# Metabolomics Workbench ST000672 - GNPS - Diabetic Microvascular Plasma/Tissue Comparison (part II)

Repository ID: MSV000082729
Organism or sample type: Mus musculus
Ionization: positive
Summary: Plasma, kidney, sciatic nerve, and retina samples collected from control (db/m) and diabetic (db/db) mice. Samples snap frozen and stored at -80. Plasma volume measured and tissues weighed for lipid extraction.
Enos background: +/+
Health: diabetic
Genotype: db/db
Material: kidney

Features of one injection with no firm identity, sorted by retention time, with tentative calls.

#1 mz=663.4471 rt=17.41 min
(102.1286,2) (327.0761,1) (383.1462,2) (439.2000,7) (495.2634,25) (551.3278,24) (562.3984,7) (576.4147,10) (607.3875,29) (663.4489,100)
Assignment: Tentative composition C42H64O4P+. This scan alone may not settle the call.
Assigned peaks: 495.2634: C30H40O4P+; 551.3278: C34H48O4P+; 607.3875: C38H56O4P+; 663.4489: precursor
Chance of each structure for C42H63O4P [M+H]+: Tris(2,4-di-tert-butylphenyl)phosphate, CC(C)(C)c1ccc(OP(=O)(Oc2ccc(C(C)(C)C)cc2C(C)(C)C)Oc2ccc(C(C)(C)C)cc2C(C)(C)C)c(C(C)(C)C)c1: 21%; tris(3,5-ditert-butylphenyl) phosphate, CC(C)(C)c1cc(OP(=O)(Oc2cc(C(C)(C)C)cc(C(C)(C)C)c2)Oc2cc(C(C)(C)C)cc(C(C)(C)C)c2)cc(C(C)(C)C)c1: 4%; tris(2,5-ditert-butylphenyl) phosphate, CC(C)(C)c1ccc(C(C)(C)C)c(OP(=O)(Oc2cc(C(C)(C)C)ccc2C(C)(C)C)Oc2cc(C(C)(C)C)ccc2C(C)(C)C)c1: 3%; tris(3,4-ditert-butylphenyl) phosphate, CC(C)(C)c1ccc(OP(=O)(Oc2ccc(C(C)(C)C)c(C(C)(C)C)c2)Oc2ccc(C(C)(C)C)c(C(C)(C)C)c2)cc1C(C)(C)C: 3%; none of these: 69%

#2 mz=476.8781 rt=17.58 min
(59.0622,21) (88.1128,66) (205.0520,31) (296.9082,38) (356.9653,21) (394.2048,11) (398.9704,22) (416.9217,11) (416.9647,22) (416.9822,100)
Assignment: Reads as inorganic or metal-containing ion.

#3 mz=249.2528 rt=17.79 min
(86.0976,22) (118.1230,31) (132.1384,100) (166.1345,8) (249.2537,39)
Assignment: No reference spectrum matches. No confident formula. Fragments with one fitting formula: 132.1384 C7H18NO+, 118.1230 C6H16NO+.

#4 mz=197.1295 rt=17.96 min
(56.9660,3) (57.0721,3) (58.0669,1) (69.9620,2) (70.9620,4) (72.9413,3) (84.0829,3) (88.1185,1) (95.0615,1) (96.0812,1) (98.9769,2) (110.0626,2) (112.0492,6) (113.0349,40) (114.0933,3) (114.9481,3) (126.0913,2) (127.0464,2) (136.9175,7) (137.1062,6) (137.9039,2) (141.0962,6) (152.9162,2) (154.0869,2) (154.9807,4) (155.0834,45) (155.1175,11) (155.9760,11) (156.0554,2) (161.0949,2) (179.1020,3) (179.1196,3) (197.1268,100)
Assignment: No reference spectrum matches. No confident formula. Precursor loses C3H6 to 155.0834. Fragments with one fitting formula: 154.0869 C8H12NO2+.

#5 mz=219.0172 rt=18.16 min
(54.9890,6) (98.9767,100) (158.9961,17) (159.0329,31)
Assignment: Reads as metal adduct ion.

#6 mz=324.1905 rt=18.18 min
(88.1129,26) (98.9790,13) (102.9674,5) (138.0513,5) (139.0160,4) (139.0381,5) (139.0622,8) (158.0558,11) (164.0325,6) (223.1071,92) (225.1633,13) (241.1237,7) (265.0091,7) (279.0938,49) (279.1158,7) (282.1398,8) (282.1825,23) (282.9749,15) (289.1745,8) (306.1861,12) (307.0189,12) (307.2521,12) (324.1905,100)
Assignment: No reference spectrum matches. No confident formula. Precursor loses C2H2O to 282.1825. Fragments with one fitting formula: 88.1129 C5H14N+.

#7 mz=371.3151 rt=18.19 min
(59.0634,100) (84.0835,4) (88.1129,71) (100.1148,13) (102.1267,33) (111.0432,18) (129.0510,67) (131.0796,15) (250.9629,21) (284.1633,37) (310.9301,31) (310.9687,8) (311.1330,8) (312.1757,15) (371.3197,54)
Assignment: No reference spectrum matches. No confident formula. Fragments with one fitting formula: 102.1267 C6H16N+, 88.1129 C5H14N+.

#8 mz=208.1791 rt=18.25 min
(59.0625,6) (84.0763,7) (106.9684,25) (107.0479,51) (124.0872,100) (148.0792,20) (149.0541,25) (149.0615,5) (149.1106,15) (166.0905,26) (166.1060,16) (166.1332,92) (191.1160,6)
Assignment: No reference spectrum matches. Formula candidates: C12H22N3+ (42% of fragment height). Precursor loses C3H6 to 166.1332. Fragments with one fitting formula: 166.1332 C9H16N3+.
